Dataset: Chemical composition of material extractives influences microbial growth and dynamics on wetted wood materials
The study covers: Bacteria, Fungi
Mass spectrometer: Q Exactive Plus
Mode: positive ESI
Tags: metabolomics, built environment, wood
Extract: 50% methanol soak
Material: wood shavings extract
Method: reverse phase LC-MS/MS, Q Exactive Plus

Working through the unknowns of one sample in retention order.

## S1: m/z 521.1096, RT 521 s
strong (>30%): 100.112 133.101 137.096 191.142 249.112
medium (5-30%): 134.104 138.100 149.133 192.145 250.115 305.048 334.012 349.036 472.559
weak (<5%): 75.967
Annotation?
By mass alone: 149.133 C11H17+, 137.096 C9H13O+, 133.101 C10H13+, 100.112 C6H14N+.

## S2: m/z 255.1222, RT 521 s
strong (>30%): 57.034 [C3H5O+ loss of C10H14O4] 181.086 [C10H13O3+ loss of C3H6O2]
medium (5-30%): 59.049 [C3H7O+ loss of C10H12O4] 95.049 [C6H7O+ loss of C7H12O4] 109.101 [C8H13+ loss of C5H6O5] 125.060 [C7H9O2+ loss of C6H10O3] 163.075 [C10H11O2+ loss of C3H8O3] 209.080 [C11H13O4+ loss of C2H6O] 213.020 214.217 237.076
weak (<5%): 81.070 [C6H9+ loss of C7H10O5] 83.085 [C6H11+ loss of C7H8O5] 95.086 [C7H11+ loss of C6H8O5] 97.065 [C6H9O+ loss of C7H10O4] 193.040 194.019 222.796
What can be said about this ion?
Tentative composition C13H19O5+.

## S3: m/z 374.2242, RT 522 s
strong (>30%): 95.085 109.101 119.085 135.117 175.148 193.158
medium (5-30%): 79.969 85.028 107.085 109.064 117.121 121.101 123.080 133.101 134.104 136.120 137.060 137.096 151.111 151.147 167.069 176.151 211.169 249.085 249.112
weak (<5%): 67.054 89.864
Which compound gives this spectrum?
By mass alone: 151.147 C11H19+, 151.111 C10H15O+, 135.117 C10H15+, 133.101 C10H13+, 123.080 C8H11O+, 121.101 C9H13+, 119.085 C9H11+, 109.101 C8H13+, 107.085 C8H11+, 95.085 C7H11+, 85.028 C4H5O2+.

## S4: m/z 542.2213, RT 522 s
strong (>30%): 131.049 [C9H7O+] 162.067 [C10H10O2+•] 163.075 [C10H11O2+] 165.054 [C9H9O3+] 313.106
medium (5-30%): 137.059 [C8H9O2+] 149.059 [C9H9O2+] 161.060 [C10H9O2+] 177.054 [C10H9O3+] 177.090 [C11H13O2+] 220.105 221.081 [C12H13O4+] 249.112 [C14H17O4+] 314.111 345.133 [C19H21O6+ loss of C6H15NO6]
weak (<5%): 85.028 [C4H5O2+] 147.044 [C9H7O2+] 249.075 [C13H13O5+] 327.123
Best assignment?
Tentatively COc1cc(C2Oc3cc(CCCO)cc(OC4OC(CO)C(O)C(O)C4O)c3OC2CO)ccc1O or a related isomer (C25H32O12, [M+NH4]+).
Structure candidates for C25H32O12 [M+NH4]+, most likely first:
COc1cc(C2Oc3cc(CCCO)cc(OC4OC(CO)C(O)C(O)C4O)c3OC2CO)ccc1O, p=24%
COc1cc(C2Oc3cc(CCCO)cc(O)c3OC2CO)ccc1OC1OC(CO)C(O)C(O)C1O, p=4%
something else, p=72%

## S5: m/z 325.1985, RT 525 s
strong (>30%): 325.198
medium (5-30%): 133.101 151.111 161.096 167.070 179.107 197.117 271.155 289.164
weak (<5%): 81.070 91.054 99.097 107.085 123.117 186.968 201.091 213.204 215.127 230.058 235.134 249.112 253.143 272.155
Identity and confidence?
By mass alone: 133.101 C10H13+, 123.117 C9H15+, 107.085 C8H11+, 91.054 C7H7+, 81.070 C6H9+.

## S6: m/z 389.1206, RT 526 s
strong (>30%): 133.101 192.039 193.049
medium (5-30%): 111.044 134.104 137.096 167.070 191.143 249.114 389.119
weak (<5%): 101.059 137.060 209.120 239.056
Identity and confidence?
By mass alone: 137.096 C9H13O+, 133.101 C10H13+, 111.044 C6H7O2+.

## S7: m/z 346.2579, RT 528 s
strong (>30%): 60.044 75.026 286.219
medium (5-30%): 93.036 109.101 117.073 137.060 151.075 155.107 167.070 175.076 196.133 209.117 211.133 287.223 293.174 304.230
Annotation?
By mass alone: 155.107 C9H15O2+, 109.101 C8H13+, 60.044 C2H6NO+.

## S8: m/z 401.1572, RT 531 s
strong (>30%): 193.049 [C10H9O4+]
medium (5-30%): 204.075 [C10H13NaO3+•] 401.158 [precursor]
weak (<5%): 167.071 [C9H11O3+]
What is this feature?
[M+Na]+ of C20H26O7; best candidate, uncertain: 4,7,9,9'-Tetrahydroxy-3,3'-dimethoxy-8-O-4'-neolignan, COc1cc(C(O)C(CO)Oc2ccc(CCCO)cc2OC)ccc1O. Another ion of the same compound would help confirm this.

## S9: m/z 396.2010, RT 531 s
strong (>30%): 137.060 [C8H9O2+] 151.075 [C9H11O2+] 161.060 [C10H9O2+] 163.075 [C10H11O2+] 189.091 [C12H13O2+] 207.101 [C12H15O3+ loss of C8H15NO4] 287.127 [C17H19O4+ loss of C3H11NO3]
medium (5-30%): 91.054 [C7H7+ benzyl/tropylium] 107.049 [C7H7O+ hydroxybenzyl] 119.049 [C8H7O+] 131.049 [C9H7O+] 133.064 [C9H9O+] 147.044 [C9H7O2+] 149.060 [C9H9O2+] 161.096 [C11H13O+] 162.067 [C10H10O2+•] 175.076 [C11H11O2+] 179.070 [C10H11O3+] 181.086 [C10H13O3+ from *Oc1ccc(CCCO)cc1OC] 190.094 219.102 [C13H15O3+ loss of C7H15NO4] 227.106 253.121 [C17H17O2+ loss of C3H13NO5] 255.101 285.111 [C17H17O4+ loss of C3H13NO3] 311.128 [C19H19O4+ loss of CH11NO3] 313.142 [C19H21O4+ loss of CH9NO3]
Best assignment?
Likely 4,7,9,9'-Tetrahydroxy-3,3'-dimethoxy-8-O-4'-neolignan, COc1cc(C(O)C(CO)Oc2ccc(CCCO)cc2OC)ccc1O (C20H26O7, [M+NH4]+).
Structure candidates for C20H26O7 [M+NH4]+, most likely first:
4,7,9,9'-Tetrahydroxy-3,3'-dimethoxy-8-O-4'-neolignan, COc1cc(C(O)C(CO)Oc2ccc(CCCO)cc2OC)ccc1O, p=72%
something else, p=28%

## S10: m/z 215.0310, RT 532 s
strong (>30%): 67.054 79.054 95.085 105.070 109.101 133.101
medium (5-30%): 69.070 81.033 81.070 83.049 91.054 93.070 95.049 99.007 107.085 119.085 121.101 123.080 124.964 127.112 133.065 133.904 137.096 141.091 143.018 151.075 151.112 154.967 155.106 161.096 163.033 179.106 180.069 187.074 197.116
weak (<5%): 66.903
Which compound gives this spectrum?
By mass alone: 99.007 C4H3O3+, 95.049 C6H7O+, 91.054 C7H7+, 79.054 C6H7+. Commonly read as 91.054 (benzyl or tropylium), though other structures fit.

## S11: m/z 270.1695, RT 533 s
strong (>30%): 177.055 252.159 [C14H22NO3+ loss of H2O] 270.168 [precursor]
medium (5-30%): 79.921 93.070 [C7H9+ loss of C7H15NO4] 95.085 [C7H11+ loss of C7H13NO4] 121.101 [C9H13+ loss of C5H11NO4] 125.059 [C7H9O2+ loss of C7H15NO2] 149.097 [C10H13O+ loss of C4H11NO3] 151.039 165.070 186.849 193.049 194.059 206.117 [C12H16NO2+ loss of C2H8O2] 209.117 [C12H17O3+ loss of C2H7NO] 251.119 253.162
weak (<5%): 66.886 75.025 81.070 [C6H9+ loss of C8H15NO4] 131.085 [C10H11+ loss of C4H13NO4]
Best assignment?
Tentative composition C14H24NO4+.

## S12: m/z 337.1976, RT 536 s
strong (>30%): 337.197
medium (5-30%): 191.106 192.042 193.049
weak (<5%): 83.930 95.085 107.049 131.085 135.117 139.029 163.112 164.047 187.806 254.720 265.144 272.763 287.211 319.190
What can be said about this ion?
By mass alone: 135.117 C10H15+, 131.085 C10H11+, 95.085 C7H11+.

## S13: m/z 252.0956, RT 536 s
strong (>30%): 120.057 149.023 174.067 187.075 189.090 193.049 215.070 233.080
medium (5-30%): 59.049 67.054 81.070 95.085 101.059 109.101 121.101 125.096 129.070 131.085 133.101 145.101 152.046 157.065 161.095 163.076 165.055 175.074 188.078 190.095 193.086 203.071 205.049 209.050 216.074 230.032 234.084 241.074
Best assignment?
By mass alone: 67.054 C5H7+, 59.049 C3H7O+.

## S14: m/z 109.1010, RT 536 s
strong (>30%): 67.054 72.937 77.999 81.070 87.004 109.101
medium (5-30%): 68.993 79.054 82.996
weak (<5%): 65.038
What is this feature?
The ion is C8H13+. Possibly formed in the source.

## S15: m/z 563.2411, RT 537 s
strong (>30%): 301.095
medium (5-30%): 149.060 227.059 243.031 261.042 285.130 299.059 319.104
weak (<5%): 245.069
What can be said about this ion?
Formula candidates: C28H39N2O8S+ (81% of fragment height).
